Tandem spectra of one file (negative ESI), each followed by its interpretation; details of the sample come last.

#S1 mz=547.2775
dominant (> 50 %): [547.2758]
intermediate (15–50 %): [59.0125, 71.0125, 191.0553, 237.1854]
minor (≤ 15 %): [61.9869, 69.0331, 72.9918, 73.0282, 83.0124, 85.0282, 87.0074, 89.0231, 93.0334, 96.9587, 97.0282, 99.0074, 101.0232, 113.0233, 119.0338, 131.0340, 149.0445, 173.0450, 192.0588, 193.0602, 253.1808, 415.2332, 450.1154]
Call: Ranked ion formulas (unconfirmed): C27H39N4O8- 0.11. Energy setting: 27.5.

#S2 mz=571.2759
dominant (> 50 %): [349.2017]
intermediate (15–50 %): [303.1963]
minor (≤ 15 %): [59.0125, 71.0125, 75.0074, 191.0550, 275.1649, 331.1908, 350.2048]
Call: Likely formula C26H40O10 ([M+CH3COO]-, ion C28H43O12-). Energy setting: 27.5.

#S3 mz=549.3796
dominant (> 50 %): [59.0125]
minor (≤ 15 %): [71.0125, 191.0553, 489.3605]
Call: Ion formula C32H53O7-; adduct and structure open. Energy setting: 27.5.

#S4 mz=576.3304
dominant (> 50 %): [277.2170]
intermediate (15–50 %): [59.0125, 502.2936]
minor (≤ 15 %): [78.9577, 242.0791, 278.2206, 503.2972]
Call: Likely formula C26H48NO7P ([M+CH3COO]-, ion C28H51NO9P-). Estimated probability 0.85. Energy setting: 27.5.
Assigned peaks: 502.2936 C25H45NO7P- (C3H6O2 lost); 277.2170 C18H29O2-

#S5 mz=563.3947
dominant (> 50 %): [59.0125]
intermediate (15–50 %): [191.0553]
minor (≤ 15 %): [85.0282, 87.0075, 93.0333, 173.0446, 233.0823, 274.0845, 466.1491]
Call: Tentative composition C33H55O7-. Energy setting: 27.5.

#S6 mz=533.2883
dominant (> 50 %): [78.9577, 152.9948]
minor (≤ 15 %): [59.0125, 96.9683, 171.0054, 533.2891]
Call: Likely formula C26H47O9P ([M-H]-, ion C26H46O9P-). Energy setting: 27.5.

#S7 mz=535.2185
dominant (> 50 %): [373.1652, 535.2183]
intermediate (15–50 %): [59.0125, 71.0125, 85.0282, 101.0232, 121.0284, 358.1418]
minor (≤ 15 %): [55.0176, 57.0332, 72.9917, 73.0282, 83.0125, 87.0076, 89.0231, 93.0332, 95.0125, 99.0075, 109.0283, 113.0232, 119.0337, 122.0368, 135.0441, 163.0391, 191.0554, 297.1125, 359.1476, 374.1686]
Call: Likely formula C27H36O11 ([M-H]-, ion C27H35O11-). Energy setting: 27.5.

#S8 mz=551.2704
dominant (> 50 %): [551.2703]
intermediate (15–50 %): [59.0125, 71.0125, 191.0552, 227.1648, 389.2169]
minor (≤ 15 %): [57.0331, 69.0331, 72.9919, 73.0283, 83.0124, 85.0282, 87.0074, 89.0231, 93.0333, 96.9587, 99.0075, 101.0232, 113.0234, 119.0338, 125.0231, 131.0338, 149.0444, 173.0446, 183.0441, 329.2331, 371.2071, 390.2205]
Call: Ion formula C25H43O13-; adduct and structure open. Energy setting: 27.5.

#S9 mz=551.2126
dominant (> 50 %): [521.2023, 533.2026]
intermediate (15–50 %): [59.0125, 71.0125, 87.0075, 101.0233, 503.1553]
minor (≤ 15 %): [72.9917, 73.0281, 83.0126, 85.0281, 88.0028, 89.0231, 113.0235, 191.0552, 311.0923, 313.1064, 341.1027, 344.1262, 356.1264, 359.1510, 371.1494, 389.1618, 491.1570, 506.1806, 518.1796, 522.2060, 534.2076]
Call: Ion formula C27H35O12-; adduct and structure open. Energy setting: 27.5.

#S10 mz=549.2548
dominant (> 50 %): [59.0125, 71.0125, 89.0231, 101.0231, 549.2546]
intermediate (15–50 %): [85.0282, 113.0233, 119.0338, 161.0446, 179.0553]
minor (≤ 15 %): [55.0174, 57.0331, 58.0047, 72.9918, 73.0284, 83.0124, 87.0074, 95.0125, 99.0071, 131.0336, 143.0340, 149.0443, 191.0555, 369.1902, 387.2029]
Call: Tentative composition C25H41O13-. This spectrum alone may not be enough to confirm it. Energy setting: 27.5.

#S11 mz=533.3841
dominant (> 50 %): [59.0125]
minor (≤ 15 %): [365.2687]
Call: Ion formula C32H53O6-; adduct and structure open. Energy setting: 27.5.

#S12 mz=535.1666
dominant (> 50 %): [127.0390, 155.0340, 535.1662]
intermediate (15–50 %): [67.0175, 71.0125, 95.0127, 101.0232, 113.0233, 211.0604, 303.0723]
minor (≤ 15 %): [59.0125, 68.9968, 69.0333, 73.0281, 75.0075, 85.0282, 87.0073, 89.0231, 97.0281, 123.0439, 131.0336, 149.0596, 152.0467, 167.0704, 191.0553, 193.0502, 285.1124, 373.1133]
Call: Neutral losses: C12H20O10 to 211.0604. Fragments with one fitting formula: 152.0467 C6H6N3O2-. Energy setting: 27.5.

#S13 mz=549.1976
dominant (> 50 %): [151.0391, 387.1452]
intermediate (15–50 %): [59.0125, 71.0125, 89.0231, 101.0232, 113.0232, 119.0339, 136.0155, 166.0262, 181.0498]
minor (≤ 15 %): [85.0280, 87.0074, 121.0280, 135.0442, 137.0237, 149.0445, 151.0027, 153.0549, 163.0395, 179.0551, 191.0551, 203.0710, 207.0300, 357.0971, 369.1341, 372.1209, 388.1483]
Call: Tentative composition C27H33O12-. This spectrum alone may not be enough to confirm it. Energy setting: 27.5.

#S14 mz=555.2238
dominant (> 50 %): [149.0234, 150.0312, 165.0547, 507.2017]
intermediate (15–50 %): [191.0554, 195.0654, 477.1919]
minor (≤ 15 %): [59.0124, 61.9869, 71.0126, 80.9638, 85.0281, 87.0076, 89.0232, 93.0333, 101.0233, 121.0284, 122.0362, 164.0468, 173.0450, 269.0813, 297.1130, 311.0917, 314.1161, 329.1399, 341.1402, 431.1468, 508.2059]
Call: Fragments with one fitting formula: 150.0312 C6H4N3O2-, 122.0362 C5H4N3O-. Energy setting: 27.5.

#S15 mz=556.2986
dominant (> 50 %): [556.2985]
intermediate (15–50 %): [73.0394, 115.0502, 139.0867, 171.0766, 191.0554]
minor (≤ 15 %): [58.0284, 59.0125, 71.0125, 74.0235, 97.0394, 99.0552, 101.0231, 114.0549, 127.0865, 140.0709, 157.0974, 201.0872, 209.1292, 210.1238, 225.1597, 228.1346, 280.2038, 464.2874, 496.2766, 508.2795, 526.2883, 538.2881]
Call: Neutral losses: CH2O to 526.2883. Energy setting: 27.5.

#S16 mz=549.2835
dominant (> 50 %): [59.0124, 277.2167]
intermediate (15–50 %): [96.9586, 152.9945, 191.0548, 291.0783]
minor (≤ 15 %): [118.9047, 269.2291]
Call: Ranked ion formulas (unconfirmed): C27H42N4O6P- 0.09. Energy setting: 27.5.

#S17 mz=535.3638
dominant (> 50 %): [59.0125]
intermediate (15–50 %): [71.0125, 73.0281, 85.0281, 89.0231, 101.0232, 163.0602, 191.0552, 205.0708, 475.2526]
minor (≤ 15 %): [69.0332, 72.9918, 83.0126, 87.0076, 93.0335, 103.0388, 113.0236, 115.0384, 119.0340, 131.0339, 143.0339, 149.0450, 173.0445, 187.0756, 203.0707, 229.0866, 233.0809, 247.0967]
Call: Ion formula C31H51O7-; adduct and structure open. Energy setting: 27.5.

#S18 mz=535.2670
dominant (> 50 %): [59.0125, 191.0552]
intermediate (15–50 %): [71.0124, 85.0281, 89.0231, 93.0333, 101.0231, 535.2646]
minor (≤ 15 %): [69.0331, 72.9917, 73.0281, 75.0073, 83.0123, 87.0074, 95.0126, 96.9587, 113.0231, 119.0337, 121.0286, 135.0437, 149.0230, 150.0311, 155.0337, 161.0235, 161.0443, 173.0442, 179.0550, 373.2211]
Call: Fragments with one fitting formula: 150.0311 C6H4N3O2-. Energy setting: 27.5.

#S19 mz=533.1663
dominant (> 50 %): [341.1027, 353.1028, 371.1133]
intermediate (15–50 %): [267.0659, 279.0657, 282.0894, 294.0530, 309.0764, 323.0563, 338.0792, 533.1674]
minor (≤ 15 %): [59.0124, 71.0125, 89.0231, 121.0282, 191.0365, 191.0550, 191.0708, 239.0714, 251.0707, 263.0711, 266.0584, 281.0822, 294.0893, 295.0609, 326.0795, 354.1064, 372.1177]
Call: Likely formula C26H30O12 ([M-H]-, ion C26H29O12-). Energy setting: 27.5.

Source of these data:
Species named by the depositors: Hydrangea macrophylla
MS platform: Q Exactive
Project: Reference metabolome of Hydrangea macrophylla, several tissues, redundant spectra removed
